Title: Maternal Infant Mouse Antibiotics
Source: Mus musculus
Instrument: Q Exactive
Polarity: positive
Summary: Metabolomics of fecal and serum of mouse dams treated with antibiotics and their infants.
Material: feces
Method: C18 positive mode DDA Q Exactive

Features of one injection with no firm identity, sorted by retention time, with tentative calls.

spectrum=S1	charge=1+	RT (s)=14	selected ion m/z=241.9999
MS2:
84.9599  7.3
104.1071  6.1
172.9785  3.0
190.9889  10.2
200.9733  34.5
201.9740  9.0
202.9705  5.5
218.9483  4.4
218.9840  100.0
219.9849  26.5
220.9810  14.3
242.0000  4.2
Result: Likely inorganic or metal-containing ion. Confidence 0.80.

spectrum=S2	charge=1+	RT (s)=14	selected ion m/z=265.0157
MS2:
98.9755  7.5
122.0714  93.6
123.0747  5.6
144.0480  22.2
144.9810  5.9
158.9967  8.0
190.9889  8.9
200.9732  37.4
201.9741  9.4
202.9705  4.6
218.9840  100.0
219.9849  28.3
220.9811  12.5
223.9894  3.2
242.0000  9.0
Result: Likely inorganic or metal-containing ion. A better scan would help confirm this. Confidence 0.78.

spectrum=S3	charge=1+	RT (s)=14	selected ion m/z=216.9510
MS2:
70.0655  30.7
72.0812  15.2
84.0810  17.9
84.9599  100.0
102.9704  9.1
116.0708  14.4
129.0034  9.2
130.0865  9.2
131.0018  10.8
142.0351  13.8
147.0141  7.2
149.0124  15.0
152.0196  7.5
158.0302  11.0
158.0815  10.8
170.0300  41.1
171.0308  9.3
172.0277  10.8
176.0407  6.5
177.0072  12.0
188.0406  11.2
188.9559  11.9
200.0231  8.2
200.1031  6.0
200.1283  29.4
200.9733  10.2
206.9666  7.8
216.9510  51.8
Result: Likely inorganic or metal-containing ion. A better scan would help confirm this. Confidence 0.78.

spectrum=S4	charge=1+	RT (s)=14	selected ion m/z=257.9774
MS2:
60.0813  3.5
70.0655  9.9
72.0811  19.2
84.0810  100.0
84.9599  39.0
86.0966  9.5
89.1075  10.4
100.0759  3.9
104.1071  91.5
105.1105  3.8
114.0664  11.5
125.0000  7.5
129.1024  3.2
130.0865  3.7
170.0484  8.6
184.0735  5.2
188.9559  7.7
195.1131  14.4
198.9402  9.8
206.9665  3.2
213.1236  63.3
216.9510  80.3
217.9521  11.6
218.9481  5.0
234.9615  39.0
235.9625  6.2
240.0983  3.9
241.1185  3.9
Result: Likely inorganic or metal-containing ion. A better scan would help confirm this. Confidence 0.78.

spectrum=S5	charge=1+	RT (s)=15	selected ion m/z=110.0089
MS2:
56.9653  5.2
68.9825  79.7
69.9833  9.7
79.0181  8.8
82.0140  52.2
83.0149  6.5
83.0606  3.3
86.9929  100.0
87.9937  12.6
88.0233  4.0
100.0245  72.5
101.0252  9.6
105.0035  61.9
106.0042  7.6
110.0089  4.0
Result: Reads as magnesium adduct ion (MgC3H4NO2+). Confidence 0.97.

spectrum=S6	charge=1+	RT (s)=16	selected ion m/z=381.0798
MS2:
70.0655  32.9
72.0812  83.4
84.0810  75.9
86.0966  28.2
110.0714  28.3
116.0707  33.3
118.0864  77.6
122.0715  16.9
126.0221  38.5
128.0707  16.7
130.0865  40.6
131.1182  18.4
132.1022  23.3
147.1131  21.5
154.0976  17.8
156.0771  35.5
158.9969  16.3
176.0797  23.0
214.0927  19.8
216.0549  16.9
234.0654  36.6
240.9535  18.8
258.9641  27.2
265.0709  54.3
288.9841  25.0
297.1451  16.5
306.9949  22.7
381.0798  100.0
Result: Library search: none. Formula: undetermined. By mass alone: 156.0771 C6H10N3O2+, 154.0976 C7H12N3O+, 147.1131 C6H15N2O2+, 132.1022 C6H14NO2+, 131.1182 C6H15N2O+, 130.0865 C6H12NO2+, 128.0707 C6H10NO2+, 122.0715 C6H8N3+, 118.0864 C5H12NO2+, 116.0707 C5H10NO2+, 110.0714 C5H8N3+, 86.0966 C5H12N+, 84.0810 C5H10N+, 72.0812 C4H10N+, 70.0655 C4H8N+.

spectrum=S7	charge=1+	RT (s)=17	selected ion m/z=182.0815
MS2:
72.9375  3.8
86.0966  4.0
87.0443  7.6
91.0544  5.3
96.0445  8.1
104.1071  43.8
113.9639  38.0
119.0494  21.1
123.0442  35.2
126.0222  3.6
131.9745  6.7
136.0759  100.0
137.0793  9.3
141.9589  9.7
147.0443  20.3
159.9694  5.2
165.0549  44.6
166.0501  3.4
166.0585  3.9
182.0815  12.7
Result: Tentatively Tyrosine, NC(Cc1ccc(O)cc1)C(=O)O (C9H11NO3, [M+H]+). Confidence 0.66.
Assigned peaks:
- 182.0815 = C9H12NO3+ (precursor)
- 165.0549 = C9H9O3+
- 147.0443 = C9H7O2+
- 136.0759 = C8H10NO+
- 123.0442 = C7H7O2+
- 119.0494 = C8H7O+
- 96.0445 = C5H6NO+
- 91.0544 = C7H7+
- 87.0443 = C4H7O2+
Candidates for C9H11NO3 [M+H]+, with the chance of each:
- Tyrosine, NC(Cc1ccc(O)cc1)C(=O)O: 0.66
- not listed: 0.34

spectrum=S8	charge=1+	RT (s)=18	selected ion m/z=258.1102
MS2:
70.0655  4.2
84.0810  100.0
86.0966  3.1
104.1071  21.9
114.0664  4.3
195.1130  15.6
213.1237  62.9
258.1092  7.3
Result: Ion formula C8H21NO6P+; adduct and structure open. Class: Glycerophospholipids. A better scan would help confirm this. Confidence 0.98.
Assigned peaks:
- 258.1092 = C8H21NO6P+ (precursor)
- 104.1071 = C5H14NO+
- 84.0810 = C5H10N+
- 70.0655 = C4H8N+
